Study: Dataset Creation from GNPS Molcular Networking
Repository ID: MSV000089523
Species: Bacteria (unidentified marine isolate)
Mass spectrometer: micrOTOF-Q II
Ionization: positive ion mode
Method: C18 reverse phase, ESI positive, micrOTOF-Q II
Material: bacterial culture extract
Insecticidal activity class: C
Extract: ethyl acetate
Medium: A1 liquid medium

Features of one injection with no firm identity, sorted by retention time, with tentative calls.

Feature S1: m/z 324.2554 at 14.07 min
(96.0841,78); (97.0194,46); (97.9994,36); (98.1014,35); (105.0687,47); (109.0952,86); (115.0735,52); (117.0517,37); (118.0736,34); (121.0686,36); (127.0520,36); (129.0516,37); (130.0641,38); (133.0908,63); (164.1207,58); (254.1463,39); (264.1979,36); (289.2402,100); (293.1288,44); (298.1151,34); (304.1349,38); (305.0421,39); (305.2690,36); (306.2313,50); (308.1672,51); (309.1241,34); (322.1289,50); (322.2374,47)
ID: Best ion formula, uncertain: C19H34NO3+. This scan alone may not settle the call. Some main peaks are unassigned, so the spectrum may be mixed.

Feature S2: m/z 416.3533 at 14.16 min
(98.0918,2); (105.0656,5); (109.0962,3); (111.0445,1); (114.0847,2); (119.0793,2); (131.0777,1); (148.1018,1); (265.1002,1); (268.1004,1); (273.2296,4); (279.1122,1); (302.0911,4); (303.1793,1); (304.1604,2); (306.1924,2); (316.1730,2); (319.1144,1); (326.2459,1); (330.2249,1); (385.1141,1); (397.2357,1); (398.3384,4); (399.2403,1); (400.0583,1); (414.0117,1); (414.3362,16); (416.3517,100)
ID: Best ion formula, uncertain: C27H46NO2+.

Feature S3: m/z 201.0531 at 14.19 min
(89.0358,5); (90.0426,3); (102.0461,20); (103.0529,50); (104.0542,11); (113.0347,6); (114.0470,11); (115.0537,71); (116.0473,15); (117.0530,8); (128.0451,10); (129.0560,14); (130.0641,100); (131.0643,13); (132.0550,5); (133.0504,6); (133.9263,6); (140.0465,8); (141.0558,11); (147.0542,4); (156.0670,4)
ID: Losses from the precursor: C3H2O3 to 115.0537.

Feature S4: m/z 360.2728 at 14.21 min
(95.0800,13); (105.0708,6) C8H9+; (107.0841,7) C8H11+; (109.0998,9) C8H13+; (324.2516,100) C19H34NO3+ (loss of 2 H2O); (325.2555,24); (326.2664,3)
ID: C19H38NO5+; most likely C19H37NO5 as [M+H]+. No structure assigned.

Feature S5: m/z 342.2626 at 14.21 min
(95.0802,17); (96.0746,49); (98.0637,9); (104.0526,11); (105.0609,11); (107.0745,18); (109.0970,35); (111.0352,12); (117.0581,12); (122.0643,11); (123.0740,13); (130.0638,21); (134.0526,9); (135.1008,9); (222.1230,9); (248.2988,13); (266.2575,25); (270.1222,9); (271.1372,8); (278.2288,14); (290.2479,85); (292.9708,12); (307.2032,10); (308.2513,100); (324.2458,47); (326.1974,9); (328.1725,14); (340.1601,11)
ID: Best ion formula, uncertain: C19H36NO4+. This ion alone may not settle the call. Some main peaks are unassigned, so the spectrum may be mixed.

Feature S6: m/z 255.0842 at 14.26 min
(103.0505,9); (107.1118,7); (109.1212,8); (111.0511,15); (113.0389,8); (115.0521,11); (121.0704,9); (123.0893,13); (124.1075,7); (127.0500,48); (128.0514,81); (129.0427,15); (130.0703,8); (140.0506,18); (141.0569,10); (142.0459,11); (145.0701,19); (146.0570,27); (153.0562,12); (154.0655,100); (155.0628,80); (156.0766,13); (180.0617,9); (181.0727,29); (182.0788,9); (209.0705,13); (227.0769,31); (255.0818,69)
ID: Unknown.

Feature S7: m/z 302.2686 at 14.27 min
(93.0575,5); (94.0259,5); (94.9805,4); (95.0773,9); (96.0783,4); (97.0590,4); (98.0980,4); (103.0475,3); (109.0919,15); (110.0950,3); (111.1138,3); (120.0388,4); (121.1119,4); (123.1058,4); (130.0757,3); (138.1230,4); (148.0374,3); (243.1106,3); (259.0982,6); (260.1051,9); (266.2447,100) C17H32NO+ (loss of 2 H2O); (267.2487,31); (268.1435,3); (284.2597,17) C17H34NO2+ (loss of H2O); (285.2483,6); (286.0764,5)
ID: C17H36NO3+; most likely C17H35NO3 as [M+H]+. No structure assigned.

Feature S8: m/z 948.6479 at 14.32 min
(295.2065,4) C21H27O+; (319.2352,8) C19H31N2O2+; (320.2410,12) C16H34NO5+; (337.2537,22); (338.2508,18) C16H36NO6+; (412.2811,78); (413.2856,100); (414.2835,35); (415.2940,5); (430.2955,39) C26H40NO4+; (431.2996,26); (432.3053,23); (448.3104,9); (449.3080,14); (466.3161,53); (467.3221,61); (468.3210,25); (469.3425,5); (483.3484,20); (484.3383,30); (485.3394,8); (487.1757,6); (488.2950,62); (841.6578,4); (932.6312,64); (933.6328,75); (934.6298,20) C51H88N3O12+ (loss of CH2); (942.9074,6)
ID: [2M+NH4]+ of C26H43NO6; probably glycocholic acid, CC(CCC(=O)NCC(=O)O)C1CCC2C3C(O)CC4CC(O)CCC4(C)C3CC(O)C12C or a near isomer. This ion alone may not settle the call.

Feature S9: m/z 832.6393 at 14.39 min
(319.2425,14) C24H31+; (320.2438,9) C16H34NO5+; (337.2524,38) C24H33O+; (338.2571,28) C22H32N3+; (339.2553,5); (354.2771,81); (355.2809,59) C21H39O4+; (356.2825,8); (372.2875,25); (373.2899,20); (390.2962,8); (391.3023,5); (408.3081,100); (409.3109,61); (410.3140,12); (425.3333,9) C24H45N2O4+; (426.3337,5); (430.2885,8); (815.6147,30) C48H83N2O8+ (loss of NH3); (816.6163,73); (817.6177,31); (818.6249,4) C47H84N3O8+ (loss of CH2)
ID: Best ion formula, uncertain: C48H86N3O8+. This ion alone may not settle the call.

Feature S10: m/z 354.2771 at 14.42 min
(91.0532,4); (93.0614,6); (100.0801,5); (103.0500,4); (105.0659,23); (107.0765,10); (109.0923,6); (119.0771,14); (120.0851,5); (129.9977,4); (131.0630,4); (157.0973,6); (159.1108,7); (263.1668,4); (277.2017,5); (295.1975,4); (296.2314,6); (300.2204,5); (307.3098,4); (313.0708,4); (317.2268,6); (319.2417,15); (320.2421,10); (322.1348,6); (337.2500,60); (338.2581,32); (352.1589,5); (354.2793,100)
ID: Ranked ion formulas (unconfirmed): C19H36N3O3+ (57% of fragment height). The first would be C19H35N3O3 as [M+H]+. Assuming C19H36N3O3+: fragment formulas: 337.2500 C19H33N2O3+, 296.2314 C16H30N3O2+, 295.1975 C16H27N2O3+, 159.1108 C7H15N2O2+, 157.0973 C7H13N2O2+, 105.0659 C3H9N2O2+, 103.0500 C3H7N2O2+, 91.0532 C7H7+. Losses from the precursor: NH3 to 337.2500.

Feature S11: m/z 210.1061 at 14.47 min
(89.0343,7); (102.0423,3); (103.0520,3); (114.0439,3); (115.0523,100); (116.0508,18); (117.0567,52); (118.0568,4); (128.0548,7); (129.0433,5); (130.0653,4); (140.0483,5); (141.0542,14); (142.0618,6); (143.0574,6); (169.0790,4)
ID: Ranked ion formulas (unconfirmed): C10H16N3S+ (53% of fragment height).

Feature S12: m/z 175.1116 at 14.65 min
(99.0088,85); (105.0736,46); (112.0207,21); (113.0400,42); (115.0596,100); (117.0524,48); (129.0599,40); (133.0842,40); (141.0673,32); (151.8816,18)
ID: Not annotated.

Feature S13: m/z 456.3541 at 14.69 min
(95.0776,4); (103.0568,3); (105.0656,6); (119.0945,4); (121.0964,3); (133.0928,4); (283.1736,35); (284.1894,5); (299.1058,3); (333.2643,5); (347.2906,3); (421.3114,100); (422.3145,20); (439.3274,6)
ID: Ranked ion formulas (unconfirmed): C26H50NO3S+ (63% of fragment height). Losses from the precursor: H2O + NH3 to 421.3114.

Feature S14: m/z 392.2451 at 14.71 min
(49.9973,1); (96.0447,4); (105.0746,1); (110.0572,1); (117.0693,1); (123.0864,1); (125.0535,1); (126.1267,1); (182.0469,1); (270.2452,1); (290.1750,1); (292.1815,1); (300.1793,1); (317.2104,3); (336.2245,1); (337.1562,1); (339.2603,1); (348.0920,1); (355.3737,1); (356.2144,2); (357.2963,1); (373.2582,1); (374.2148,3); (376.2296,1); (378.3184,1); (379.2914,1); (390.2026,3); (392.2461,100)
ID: Losses from the precursor: C2H5NO2 to 317.2104. By mass alone: 126.1267 C8H16N+.

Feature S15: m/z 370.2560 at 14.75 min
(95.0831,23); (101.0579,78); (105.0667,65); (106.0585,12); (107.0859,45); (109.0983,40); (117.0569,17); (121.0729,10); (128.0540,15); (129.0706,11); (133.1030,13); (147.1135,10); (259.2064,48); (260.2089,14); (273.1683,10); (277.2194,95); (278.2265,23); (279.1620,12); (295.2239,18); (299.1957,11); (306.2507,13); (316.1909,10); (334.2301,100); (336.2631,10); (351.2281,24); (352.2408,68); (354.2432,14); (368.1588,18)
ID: Best ion formula, uncertain: C20H36NO5+. This scan alone may not settle the call.

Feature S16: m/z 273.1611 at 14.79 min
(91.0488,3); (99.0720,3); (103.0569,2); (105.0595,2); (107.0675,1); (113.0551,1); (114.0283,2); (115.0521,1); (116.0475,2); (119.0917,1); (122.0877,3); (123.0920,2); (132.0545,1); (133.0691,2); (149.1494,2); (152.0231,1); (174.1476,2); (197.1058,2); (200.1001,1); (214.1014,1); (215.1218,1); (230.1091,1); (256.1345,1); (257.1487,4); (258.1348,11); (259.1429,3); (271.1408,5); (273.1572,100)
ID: Losses from the precursor: NH3 to 256.1345.

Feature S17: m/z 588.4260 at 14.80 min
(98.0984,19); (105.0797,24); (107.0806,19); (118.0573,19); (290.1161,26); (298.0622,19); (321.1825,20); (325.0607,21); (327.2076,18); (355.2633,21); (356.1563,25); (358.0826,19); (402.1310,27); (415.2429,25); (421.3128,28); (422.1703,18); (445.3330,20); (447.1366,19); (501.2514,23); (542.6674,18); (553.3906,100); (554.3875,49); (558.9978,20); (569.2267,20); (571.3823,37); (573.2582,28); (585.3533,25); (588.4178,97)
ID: Ranked ion formulas (unconfirmed): C35H58NO6+ (59% of fragment height). Losses from the precursor: H2O + NH3 to 553.3906.

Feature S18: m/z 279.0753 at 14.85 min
(95.0079,1); (95.0694,2); (103.0213,2); (104.0656,2); (105.0592,1); (109.0748,2); (123.0907,2); (128.0467,11); (129.0616,2); (140.0509,2); (146.0701,2); (147.0564,2) C8H7N2O+; (152.0940,1); (170.0577,3) C11H8NO+; (178.0791,1); (205.0826,5); (206.0898,2); (233.0792,2); (251.0784,33) C15H11N2O2+ (loss of CO); (252.0808,14); (253.0664,2); (254.0729,2); (261.0661,22) C16H9N2O2+ (loss of H2O); (262.0724,6); (274.0900,2); (276.1011,2); (276.2061,2); (279.0731,100) C16H11N2O3+ precursor
ID: C16H11N2O3+; most likely C16H10N2O3 as [M+H]+. No structure assigned. This scan alone may not settle the call.

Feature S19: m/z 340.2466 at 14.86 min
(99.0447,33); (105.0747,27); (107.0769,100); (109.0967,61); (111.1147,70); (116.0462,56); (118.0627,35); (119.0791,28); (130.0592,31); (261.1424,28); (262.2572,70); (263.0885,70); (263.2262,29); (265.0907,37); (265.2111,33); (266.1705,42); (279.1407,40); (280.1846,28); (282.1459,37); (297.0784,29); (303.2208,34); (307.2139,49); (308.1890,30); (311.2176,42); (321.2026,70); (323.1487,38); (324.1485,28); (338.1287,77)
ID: Losses from the precursor: C2H5NO2 to 265.2111. By mass alone: 119.0791 C4H11N2O2+, 111.1147 C8H15+.
